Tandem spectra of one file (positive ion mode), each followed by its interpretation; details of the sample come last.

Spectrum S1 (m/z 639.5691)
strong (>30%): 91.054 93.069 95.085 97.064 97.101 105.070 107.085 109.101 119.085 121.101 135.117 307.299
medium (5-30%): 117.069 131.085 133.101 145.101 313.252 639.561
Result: Tentative composition C43H75O3+. RT = 3629 s.
Assigned peaks: 313.252: C22H33O+; 307.299: C21H39O+; 145.101: C11H13+; 135.117: C10H15+; 133.101: C10H13+; 131.085: C10H11+; 121.101: C9H13+; 119.085: C9H11+; 117.069: C9H9+; 109.101: C8H13+; 107.085: C8H11+; 105.070: C8H9+; 97.101: C7H13+; 97.064: C6H9O+; 95.085: C7H11+; 93.069: C7H9+; 91.054: C7H7+

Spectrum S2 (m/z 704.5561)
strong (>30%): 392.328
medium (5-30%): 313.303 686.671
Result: Tentative composition C39H79NO7P+. A better scan would help confirm this. RT = 3632 s.
Assigned peaks: 392.328: C21H47NO3P+

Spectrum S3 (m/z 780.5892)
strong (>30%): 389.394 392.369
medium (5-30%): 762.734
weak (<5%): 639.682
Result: Tentative composition C45H83NO7P+. RT = 3639 s

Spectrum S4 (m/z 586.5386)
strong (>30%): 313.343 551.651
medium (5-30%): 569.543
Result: Tentative composition C35H72NO5+. A better scan would help confirm this. Much of the strong signal is not assigned to this ion. RT = 3644 s

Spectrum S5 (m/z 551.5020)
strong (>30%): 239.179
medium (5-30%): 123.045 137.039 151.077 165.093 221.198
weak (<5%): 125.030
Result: The ion is C35H67O4+. Likely class: Glycerolipids. A better scan would help confirm this. RT = 3646 s.
Assigned peaks: 239.179: C18H23+

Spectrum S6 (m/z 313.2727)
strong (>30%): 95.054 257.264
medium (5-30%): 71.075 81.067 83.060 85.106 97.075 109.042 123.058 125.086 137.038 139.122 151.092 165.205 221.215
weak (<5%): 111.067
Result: The ion is C19H37O3+. A better scan would help confirm this. Much of the strong signal is not assigned to this ion. RT = 3647 s

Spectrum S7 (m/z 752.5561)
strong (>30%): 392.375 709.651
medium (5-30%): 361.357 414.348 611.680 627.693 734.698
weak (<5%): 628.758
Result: Tentative composition C43H79NO7P+. A better scan would help confirm this. Much of the strong signal is not assigned to this ion. RT = 3654 s

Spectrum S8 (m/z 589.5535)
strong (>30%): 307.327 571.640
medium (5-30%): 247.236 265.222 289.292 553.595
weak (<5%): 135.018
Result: The ion is C39H73O3+. A better scan would help confirm this. Much of the strong signal is not assigned to this ion. RT = 3657 s

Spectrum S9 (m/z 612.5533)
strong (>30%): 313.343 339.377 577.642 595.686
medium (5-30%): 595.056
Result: Tentative composition C37H74NO5+. Much of the strong signal is not assigned to this ion. RT = 3659 s

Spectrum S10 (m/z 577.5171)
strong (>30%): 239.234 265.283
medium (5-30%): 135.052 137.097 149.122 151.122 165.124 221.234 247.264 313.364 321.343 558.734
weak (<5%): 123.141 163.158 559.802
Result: Tentative composition C37H69O4+. Much of the strong signal is not assigned to this ion. RT = 3661 s

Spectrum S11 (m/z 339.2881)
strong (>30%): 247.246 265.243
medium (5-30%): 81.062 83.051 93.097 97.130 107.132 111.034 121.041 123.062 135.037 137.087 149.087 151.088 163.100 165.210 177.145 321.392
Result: The ion is C21H39O3+. A better scan would help confirm this. Much of the strong signal is not assigned to this ion. RT = 3662 s

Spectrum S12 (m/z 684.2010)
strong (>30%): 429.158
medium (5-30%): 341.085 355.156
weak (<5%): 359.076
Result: Likely siloxane background ion. A better scan would help confirm this. RT = 3667 s

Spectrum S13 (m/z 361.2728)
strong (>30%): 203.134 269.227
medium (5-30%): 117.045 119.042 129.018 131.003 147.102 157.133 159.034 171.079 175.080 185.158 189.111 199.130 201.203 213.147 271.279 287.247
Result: The ion is C23H37O3+. RT = 3673 s

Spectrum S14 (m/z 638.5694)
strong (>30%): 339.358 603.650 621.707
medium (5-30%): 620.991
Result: The ion is C39H76NO5+. A better scan would help confirm this. Much of the strong signal is not assigned to this ion. RT = 3683 s

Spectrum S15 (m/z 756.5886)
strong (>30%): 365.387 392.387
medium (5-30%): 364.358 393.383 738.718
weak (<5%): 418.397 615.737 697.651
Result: The ion is C43H83NO7P+. Likely class: Glycerophospholipids. A better scan would help confirm this. RT = 3686 s.
Assigned peaks: 392.387: C26H50NO+; 364.358: C24H46NO+

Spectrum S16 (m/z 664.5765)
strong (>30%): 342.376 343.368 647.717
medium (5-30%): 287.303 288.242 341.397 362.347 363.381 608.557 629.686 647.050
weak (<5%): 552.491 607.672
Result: The ion is C41H76NO5+. The selected precursor is its M+2 isotope peak. RT = 3693 s

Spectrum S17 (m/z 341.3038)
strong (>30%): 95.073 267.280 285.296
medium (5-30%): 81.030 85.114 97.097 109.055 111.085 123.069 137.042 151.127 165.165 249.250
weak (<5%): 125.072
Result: Tentative composition C21H41O3+. Much of the strong signal is not assigned to this ion. RT = 3694 s

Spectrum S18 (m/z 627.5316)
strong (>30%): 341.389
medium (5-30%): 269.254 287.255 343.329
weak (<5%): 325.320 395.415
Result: The ion is C41H71O4+. A better scan would help confirm this. Much of the strong signal is not assigned to this ion. RT = 3695 s

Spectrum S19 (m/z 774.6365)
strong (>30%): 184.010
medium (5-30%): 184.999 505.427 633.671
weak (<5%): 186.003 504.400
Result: Tentative composition C44H89NO7P+. A better scan would help confirm this. Much of the strong signal is not assigned to this ion. RT = 3727 s

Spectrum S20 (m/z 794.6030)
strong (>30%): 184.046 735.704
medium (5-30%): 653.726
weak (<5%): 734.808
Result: Tentative composition C46H85NO7P+. Much of the strong signal is not assigned to this ion. RT = 3733 s

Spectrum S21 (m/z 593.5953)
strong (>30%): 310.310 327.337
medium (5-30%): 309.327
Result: [M+H]+ of C38H76N2O2; probably CCCCCCCCCCCCCCCCCC(=O)NCCNC(=O)CCCCCCCCCCCCCCCCC or a near isomer. Likely class: Fatty Acyls. RT = 3760 s.
Candidates for C38H76N2O2 [M+H]+, with the chance of each: CCCCCCCCCCCCCCCCCC(=O)NCCNC(=O)CCCCCCCCCCCCCCCCC: 0.75; something else: 0.25
Assigned peaks: 327.337: C20H43N2O+; 310.310: C20H40NO+; 309.327: C20H41N2+

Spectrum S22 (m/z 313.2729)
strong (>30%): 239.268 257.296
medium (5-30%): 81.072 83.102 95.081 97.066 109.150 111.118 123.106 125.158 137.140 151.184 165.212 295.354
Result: Tentative composition C19H37O3+. Much of the strong signal is not assigned to this ion. RT = 3782 s

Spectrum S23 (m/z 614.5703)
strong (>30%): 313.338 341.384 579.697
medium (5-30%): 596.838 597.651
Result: The ion is C37H76NO5+. A better scan would help confirm this. Much of the strong signal is not assigned to this ion. RT = 3789 s

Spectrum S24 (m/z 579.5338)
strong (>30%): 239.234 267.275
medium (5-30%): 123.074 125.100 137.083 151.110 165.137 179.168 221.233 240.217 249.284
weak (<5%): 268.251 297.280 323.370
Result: The ion is C37H71O4+. A better scan would help confirm this. Much of the strong signal is not assigned to this ion. RT = 3791 s

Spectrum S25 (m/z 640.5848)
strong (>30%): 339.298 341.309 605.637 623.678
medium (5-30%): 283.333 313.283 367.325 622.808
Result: The ion is C39H78NO5+. Much of the strong signal is not assigned to this ion. RT = 3798 s

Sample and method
Species: Papio anubis
Mass spectrometer: LTQ Orbitrap Velos (Thermo Scientific)
Material: fetal cardiac tissue
Title: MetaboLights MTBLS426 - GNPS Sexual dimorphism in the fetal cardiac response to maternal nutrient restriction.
